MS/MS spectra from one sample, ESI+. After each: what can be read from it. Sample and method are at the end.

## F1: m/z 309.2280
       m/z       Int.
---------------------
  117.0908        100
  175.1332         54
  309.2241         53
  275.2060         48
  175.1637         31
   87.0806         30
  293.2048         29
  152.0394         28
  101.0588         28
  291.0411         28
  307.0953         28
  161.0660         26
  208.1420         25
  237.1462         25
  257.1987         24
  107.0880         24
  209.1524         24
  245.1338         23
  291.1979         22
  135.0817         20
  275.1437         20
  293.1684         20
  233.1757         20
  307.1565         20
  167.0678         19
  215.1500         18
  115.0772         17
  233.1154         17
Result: Ion formula C15H33O6+; adduct and structure open. This scan alone may not settle the call. Some main peaks are unassigned, so the spectrum may be mixed. RT 3.3 min.

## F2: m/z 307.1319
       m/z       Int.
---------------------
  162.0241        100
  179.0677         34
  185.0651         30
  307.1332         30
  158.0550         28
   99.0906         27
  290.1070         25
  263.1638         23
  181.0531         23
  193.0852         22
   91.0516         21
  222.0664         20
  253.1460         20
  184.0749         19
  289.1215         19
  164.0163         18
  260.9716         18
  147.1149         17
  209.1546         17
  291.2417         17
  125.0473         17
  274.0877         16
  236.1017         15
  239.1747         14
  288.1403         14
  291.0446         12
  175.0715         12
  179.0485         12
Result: Mass differences fit NH3 to 290.1070, H2O to 289.1215, H3PO4 to 209.1546. Small ions: 99.0906 C5H11N2+. RT 2.3 min.

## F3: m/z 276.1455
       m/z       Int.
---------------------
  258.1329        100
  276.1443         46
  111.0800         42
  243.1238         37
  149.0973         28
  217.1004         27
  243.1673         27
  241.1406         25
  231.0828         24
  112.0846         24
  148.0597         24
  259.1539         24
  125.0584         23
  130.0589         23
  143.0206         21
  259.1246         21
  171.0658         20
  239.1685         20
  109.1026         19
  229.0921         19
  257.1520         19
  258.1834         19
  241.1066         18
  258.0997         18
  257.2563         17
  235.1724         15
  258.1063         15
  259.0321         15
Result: Ion formula C12H22NO6+; adduct and structure open. This scan alone may not settle the call. RT 2.3 min.

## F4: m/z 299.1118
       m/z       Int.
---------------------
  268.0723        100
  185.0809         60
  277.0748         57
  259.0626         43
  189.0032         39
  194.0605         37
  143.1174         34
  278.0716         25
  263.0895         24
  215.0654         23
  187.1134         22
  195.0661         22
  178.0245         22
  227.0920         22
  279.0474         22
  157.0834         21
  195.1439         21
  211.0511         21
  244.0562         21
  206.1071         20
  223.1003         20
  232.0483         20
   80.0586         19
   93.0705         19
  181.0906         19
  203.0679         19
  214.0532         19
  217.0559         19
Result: Mass differences fit CH5N to 268.0723, 2 H2O to 263.0895. Small ions: 93.0705 C7H9+. RT 2.3 min.

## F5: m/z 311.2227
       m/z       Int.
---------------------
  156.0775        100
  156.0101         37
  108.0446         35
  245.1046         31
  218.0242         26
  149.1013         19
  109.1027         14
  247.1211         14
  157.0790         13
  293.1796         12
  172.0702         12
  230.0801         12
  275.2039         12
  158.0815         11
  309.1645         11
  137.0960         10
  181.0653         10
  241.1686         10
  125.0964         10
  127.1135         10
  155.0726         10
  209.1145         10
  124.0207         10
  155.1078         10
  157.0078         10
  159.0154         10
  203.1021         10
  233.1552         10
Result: Ion formula probably C18H31O4+. This scan alone may not settle the call. RT 3.4 min.

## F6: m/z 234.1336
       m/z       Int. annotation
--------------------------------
  217.1091        100 C10H17O5+ (loss of NH3)
  173.0830         41 C8H13O4+ (loss of C2H7NO)
  218.1115         28
  123.0401         22
  151.1299         22
  210.1062         22
  111.0447         20  C6H7O2+
  112.0511         20
  175.1085         19
  108.0795         18  C7H10N+
  217.0674         18
  101.0869         17
  129.0902         17 C7H13O2+
  185.0489         17
  199.1050         16
  215.0567         15
  199.0638         14
  155.0698         13 C8H11O3+ (loss of C2H9NO2)
  210.0109          9
  219.0992          8
  219.8227          4
Result: Ion formula probably C10H20NO5+. RT 2.7 min.
Possible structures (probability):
- Lactone G (AA-DEG), O=C1CCCCC(=O)OCCOCCO1 as [M+NH4]+ (0.18)
- Hopantenic acid, CC(C)(CO)C(O)C(=O)NCCCC(=O)O as [M+H]+ (0.03)
- something else (0.79)

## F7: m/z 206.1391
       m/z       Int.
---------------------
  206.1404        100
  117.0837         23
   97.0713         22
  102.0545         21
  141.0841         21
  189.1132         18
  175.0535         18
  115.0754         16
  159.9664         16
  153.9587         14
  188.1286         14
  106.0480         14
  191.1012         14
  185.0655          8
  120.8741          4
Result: Ion formula C9H20NO4+; adduct and structure open. This scan alone may not settle the call. RT 0.9 min.

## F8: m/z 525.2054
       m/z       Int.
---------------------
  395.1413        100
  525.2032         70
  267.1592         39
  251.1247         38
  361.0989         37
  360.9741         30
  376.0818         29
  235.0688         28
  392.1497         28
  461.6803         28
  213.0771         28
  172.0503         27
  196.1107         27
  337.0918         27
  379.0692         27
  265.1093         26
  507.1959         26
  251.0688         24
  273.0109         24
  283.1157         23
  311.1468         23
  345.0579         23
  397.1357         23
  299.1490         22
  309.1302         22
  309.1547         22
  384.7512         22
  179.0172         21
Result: Mass differences fit H2O to 507.1959. Candidate ion formulas, none certain: C24H33N2O11+ (score 0.20, explains 90%). RT 2.3 min.

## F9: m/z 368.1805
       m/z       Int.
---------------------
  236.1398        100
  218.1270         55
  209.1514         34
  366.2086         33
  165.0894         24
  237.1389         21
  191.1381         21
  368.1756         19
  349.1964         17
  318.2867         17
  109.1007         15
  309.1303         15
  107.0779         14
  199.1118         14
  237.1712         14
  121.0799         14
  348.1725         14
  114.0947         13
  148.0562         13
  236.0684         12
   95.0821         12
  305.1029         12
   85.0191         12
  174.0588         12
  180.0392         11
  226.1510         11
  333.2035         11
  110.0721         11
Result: Mass differences fit HF to 348.1725, C5H8O4 to 236.1398. RT 3.1 min.

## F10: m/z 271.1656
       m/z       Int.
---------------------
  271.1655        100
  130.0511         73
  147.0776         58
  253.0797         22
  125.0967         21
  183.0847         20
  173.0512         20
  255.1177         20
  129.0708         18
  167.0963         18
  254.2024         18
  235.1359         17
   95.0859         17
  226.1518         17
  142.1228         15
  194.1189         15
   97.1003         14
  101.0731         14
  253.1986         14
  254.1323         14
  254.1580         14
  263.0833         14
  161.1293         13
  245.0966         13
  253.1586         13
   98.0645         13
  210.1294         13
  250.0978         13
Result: Ion formula probably C13H23N2O4+. RT 3.1 min.

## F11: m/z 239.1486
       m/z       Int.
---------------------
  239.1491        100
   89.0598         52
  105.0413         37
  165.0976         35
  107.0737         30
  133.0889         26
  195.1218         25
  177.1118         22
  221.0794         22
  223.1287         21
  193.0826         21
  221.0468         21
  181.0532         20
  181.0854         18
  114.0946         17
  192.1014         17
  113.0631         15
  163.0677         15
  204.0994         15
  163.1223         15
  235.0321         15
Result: Tentatively pentaethylene glycol, OCCOCCOCCOCCOCCO (C10H22O6, [M+H]+). RT 1.8 min.

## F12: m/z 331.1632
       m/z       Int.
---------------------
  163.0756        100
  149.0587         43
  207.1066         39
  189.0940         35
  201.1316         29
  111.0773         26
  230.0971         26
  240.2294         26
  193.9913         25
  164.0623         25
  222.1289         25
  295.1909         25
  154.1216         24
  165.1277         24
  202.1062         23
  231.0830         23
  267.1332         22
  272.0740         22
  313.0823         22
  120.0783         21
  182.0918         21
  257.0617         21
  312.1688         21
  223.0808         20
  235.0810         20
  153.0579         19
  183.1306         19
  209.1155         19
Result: Candidate ion formulas, none certain: C18H23N2O4+ (score 0.08, explains 62%). RT 3.0 min.

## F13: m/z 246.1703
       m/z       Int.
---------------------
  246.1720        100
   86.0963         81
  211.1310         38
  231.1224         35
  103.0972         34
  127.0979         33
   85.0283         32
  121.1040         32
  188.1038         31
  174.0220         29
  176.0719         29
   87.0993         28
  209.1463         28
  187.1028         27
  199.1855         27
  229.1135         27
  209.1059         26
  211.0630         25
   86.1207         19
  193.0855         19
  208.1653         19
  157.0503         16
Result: Ion formula probably C12H24NO4+. This scan alone may not settle the call. RT 2.0 min.

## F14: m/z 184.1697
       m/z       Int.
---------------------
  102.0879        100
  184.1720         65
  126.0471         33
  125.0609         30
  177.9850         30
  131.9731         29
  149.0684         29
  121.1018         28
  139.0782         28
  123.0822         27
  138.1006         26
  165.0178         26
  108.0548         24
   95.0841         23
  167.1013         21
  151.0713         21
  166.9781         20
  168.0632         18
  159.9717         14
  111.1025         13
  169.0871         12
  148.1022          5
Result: Unassigned. RT 0.9 min.

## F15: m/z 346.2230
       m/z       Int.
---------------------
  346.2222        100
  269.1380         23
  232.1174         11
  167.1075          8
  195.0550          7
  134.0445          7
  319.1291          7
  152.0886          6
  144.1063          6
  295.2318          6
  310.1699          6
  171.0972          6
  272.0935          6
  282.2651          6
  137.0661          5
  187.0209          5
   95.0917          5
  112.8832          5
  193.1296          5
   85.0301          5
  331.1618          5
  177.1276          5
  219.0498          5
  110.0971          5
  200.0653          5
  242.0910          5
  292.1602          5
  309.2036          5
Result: Small ions: 110.0971 C7H12N+, 85.0301 C4H5O2+. RT 2.9 min.

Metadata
Organism or sample type: Homo sapiens
MS platform: maXis
Study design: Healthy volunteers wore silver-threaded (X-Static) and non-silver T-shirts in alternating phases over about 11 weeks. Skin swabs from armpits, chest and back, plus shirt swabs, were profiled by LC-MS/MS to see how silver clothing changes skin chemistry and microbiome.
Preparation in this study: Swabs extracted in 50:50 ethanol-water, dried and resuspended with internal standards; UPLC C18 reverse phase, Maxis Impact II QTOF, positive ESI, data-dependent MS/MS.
Material: skin swab, armpit
Clinical group: healthy
Time: Week 10
Method: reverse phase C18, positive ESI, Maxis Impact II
Dataset: Lululemon clothes study
Tags: clothes, beauty
MassIVE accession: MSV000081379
